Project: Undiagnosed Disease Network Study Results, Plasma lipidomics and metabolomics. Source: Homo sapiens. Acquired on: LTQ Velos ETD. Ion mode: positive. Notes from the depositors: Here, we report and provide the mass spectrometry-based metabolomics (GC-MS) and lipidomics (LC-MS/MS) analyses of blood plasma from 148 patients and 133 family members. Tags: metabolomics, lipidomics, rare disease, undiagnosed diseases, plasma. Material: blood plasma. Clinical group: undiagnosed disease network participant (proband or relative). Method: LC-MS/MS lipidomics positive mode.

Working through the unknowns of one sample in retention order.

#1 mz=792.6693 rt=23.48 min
{"mz_values": [252.2685, 264.2684, 282.2791, 612.6080, 614.6232, 630.6174], "intensity_values": [12, 100, 11, 2, 4, 2], "label": ["C17H34N+", "C18H34N+", "C18H36NO+", "", "C42H80NO+ loss of C6H10O6", ""]}
Call: Probably HexCer 42:2;O2, C48H91NO8, as [M+H-H2O]+. (p = 0.82)

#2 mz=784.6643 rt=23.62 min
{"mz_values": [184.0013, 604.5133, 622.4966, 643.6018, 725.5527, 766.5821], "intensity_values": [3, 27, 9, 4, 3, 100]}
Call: Ion formula C46H90NO8+; adduct and structure open. This scan alone may not settle the call. Some main peaks are unassigned, so the spectrum may be mixed.

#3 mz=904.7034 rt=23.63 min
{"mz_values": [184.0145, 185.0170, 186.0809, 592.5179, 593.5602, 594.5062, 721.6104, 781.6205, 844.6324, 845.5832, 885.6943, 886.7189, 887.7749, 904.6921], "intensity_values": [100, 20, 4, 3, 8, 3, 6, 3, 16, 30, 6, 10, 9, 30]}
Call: A weak lead: PC O-46:7, C54H96NO7P, [M+H]+. What was isolated is the M+2 isotope of that ion. (p = 0.55)

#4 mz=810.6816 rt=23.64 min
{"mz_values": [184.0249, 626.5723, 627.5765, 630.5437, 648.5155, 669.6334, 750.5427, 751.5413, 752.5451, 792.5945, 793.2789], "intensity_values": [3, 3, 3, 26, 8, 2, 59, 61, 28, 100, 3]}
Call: Best ion formula, uncertain: C48H92NO8+. This scan alone may not settle the call. Some main peaks are unassigned, so the spectrum may be mixed.

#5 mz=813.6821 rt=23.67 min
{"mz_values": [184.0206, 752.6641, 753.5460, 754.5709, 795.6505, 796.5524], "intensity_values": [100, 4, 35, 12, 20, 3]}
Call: Best ion formula, uncertain: C47H94N2O6P+. This scan alone may not settle the call. Some main peaks are unassigned, so the spectrum may be mixed.

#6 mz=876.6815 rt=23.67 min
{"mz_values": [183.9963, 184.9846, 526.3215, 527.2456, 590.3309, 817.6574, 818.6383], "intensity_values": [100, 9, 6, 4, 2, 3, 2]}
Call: Best ion formula, uncertain: C52H95NO7P+. This scan alone may not settle the call.

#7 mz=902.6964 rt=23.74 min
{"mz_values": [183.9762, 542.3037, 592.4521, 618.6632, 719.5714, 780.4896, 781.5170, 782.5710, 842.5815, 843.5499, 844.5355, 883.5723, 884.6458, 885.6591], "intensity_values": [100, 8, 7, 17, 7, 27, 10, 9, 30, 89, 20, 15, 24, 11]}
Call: Best ion formula, uncertain: C54H97NO7P+. This scan alone may not settle the call.

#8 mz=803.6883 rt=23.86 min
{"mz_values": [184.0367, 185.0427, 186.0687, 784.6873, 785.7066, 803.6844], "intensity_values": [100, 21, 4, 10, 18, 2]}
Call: Best ion formula, uncertain: C46H94N2O6P+. What was isolated is the M+2 isotope of that ion. (p = 0.63)

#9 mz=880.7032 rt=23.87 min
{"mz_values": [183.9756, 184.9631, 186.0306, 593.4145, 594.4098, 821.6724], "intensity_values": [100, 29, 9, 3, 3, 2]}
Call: Best ion formula, uncertain: C52H97NO7P+. What was isolated is the M+2 isotope of that ion. (p = 0.55)

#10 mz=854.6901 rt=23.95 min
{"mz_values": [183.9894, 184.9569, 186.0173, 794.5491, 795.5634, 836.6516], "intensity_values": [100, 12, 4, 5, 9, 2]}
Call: Best ion formula, uncertain: C50H95NO7P+. What was isolated is the M+2 isotope of that ion.

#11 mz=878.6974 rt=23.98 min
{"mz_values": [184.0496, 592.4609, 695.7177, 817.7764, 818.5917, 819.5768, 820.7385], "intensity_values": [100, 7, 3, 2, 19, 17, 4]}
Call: Best ion formula, uncertain: C52H97NO7P+. This scan alone may not settle the call. (p = 0.79)

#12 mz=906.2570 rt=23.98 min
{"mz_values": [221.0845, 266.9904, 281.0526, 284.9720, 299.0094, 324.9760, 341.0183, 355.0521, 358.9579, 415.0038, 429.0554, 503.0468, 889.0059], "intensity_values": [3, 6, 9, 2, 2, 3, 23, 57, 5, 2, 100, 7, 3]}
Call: Reads as siloxane background ion. This scan alone may not settle the call. (p = 0.93)

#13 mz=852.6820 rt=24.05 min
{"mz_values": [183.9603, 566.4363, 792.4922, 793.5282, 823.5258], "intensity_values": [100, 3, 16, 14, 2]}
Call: Best ion formula, uncertain: C50H95NO7P+. This scan alone may not settle the call. Some main peaks are unassigned, so the spectrum may be mixed.

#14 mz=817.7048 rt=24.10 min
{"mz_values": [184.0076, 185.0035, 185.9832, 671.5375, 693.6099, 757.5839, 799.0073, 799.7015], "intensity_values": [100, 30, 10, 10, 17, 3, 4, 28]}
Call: Best ion formula, uncertain: C47H96N2O6P+. What was isolated is the M+2 isotope of that ion.

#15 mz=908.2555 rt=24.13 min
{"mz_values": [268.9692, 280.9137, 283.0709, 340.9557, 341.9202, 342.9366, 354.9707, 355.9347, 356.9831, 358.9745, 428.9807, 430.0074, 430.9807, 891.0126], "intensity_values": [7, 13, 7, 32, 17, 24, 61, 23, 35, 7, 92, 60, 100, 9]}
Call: Reads as siloxane background ion. This scan alone may not settle the call. (p = 0.93)

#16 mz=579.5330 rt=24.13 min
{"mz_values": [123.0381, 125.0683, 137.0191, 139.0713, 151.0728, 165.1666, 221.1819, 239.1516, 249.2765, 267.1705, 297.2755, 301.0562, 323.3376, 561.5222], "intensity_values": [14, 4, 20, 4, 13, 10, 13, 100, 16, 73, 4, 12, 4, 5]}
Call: Ion formula C37H71O4+; adduct and structure open. This scan alone may not settle the call.

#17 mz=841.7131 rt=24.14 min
{"mz_values": [184.0372, 632.7350, 717.6904, 780.6716, 781.6501, 782.6009, 811.5078, 812.2698, 823.6835], "intensity_values": [100, 3, 6, 4, 23, 17, 4, 5, 36], "label": ["C4H11NO5P+", "", "", "", "", "", "", "", ""]}
Call: Probably SM 44:2;O2, C49H97N2O6P, as [M+H]+. This scan alone may not settle the call. (p = 0.84)

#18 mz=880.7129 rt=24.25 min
{"mz_values": [184.0271, 184.9440, 592.5109, 696.5918, 697.6720, 821.6418, 862.8198], "intensity_values": [100, 4, 5, 3, 5, 5, 3], "label": ["C8H9O3P+•", "", "", "", "", "C49H90O7P+ loss of C3H9N", ""]}
Call: Best ion formula, uncertain: C52H99NO7P+. Likely class: Glycerophospholipids. This scan alone may not settle the call. (p = 0.87)

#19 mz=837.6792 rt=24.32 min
{"mz_values": [146.9816, 614.6223, 632.6343, 654.6147, 778.6074, 837.6815], "intensity_values": [11, 2, 2, 100, 45, 4], "label": ["C2H5NaO4P+", "", "", "", "C44H86NNaO6P+ loss of C3H9N", "precursor"]}
Call: Probably SM 42:1;O2, C47H95N2O6P, as [M+Na]+. (p = 0.83)

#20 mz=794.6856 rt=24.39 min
{"mz_values": [264.2740, 368.4059, 602.6196, 614.6048, 616.6492, 632.6319], "intensity_values": [59, 3, 4, 100, 16, 28], "label": ["", "", "", "C38H80NO4+ loss of C10H12O3", "", "C42H82NO2+ loss of C6H10O5"]}
Call: Ion C48H92NO7+, likely [M+H-H2O]+ of C48H93NO8; structure open. Likely class: Sphingolipids. This scan alone may not settle the call. (p = 0.92)

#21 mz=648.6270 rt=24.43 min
{"mz_values": [592.3771, 593.4245, 612.6928, 630.6179, 631.5950], "intensity_values": [3, 2, 4, 100, 6], "label": ["", "", "", "C42H80NO2+ loss of H2O", ""]}
Call: Ion C42H82NO3+, likely [M+H]+ of C42H81NO3; structure open. Likely class: Sphingolipids. This scan alone may not settle the call. (p = 0.93)

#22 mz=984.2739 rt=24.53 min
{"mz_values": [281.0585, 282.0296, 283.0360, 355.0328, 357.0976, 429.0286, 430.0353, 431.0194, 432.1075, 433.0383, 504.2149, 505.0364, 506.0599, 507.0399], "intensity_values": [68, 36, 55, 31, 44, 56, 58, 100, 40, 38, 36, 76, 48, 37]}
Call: Reads as siloxane background ion. This scan alone may not settle the call. (p = 0.93)

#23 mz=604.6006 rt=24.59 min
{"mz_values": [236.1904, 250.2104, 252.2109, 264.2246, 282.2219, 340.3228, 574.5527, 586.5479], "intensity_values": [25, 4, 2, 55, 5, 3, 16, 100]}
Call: Ion formula C40H78NO2+; adduct and structure open. This scan alone may not settle the call. Some main peaks are unassigned, so the spectrum may be mixed.

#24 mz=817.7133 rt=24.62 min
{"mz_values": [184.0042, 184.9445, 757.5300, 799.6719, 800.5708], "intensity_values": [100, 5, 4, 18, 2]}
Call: Best ion formula, uncertain: C47H98N2O6P+. This scan alone may not settle the call.

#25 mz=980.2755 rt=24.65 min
{"mz_values": [221.1823, 249.0842, 265.0472, 266.9052, 281.0545, 298.9811, 325.0631, 341.0097, 355.0632, 359.0027, 415.0957, 429.0497, 503.0510, 963.1248], "intensity_values": [5, 4, 6, 7, 70, 12, 8, 34, 52, 8, 10, 100, 88, 6], "label": ["", "", "C14H10NaO4+", "", "", "", "", "C11H10NaO11+", "C13H16NaO10+", "", "C28H15O4+", "C13H17O16+", "", ""]}
Call: Ion C45H51NNaO22+, likely [M+Na]+ of C45H51NO22; structure open. This scan alone may not settle the call. (p = 0.91)

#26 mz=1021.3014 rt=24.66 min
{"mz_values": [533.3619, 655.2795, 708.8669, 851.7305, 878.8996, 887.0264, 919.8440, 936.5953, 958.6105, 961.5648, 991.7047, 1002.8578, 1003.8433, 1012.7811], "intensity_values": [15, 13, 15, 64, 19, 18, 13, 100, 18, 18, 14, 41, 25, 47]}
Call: Best ion formula, uncertain: C47H54N2NaO22+. This ion alone may not settle the call.

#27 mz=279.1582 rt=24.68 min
{"mz_values": [149.0231], "intensity_values": [100], "label": ["C8H5O3+ loss of C8H18O"]}
Call: Ion C16H23O4+, likely [M+H]+ of C16H22O4; structure open. Likely class: Benzene and substituted derivatives. (p = 0.77).
Candidates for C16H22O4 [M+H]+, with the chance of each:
  Dibutyl phthalate, CCCCOC(=O)c1ccccc1C(=O)OCCCC 0.27
  Diisobutyl phthalate, CC(C)COC(=O)c1ccccc1C(=O)OCC(C)C 0.06
  Octyl hydrogen phthalate, CCCCCCCCOC(=O)c1ccccc1C(=O)O 0.05
  something else 0.62

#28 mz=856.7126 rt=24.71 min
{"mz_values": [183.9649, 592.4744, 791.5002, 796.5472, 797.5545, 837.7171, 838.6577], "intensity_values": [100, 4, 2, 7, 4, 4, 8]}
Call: Best ion formula, uncertain: C50H99NO7P+. This scan alone may not settle the call.

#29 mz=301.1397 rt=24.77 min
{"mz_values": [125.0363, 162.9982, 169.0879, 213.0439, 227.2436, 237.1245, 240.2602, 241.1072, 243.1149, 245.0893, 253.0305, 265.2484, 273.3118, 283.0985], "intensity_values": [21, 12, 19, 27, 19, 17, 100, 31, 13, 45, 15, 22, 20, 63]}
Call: Best ion formula, uncertain: C16H22NaO4+. This scan alone may not settle the call.
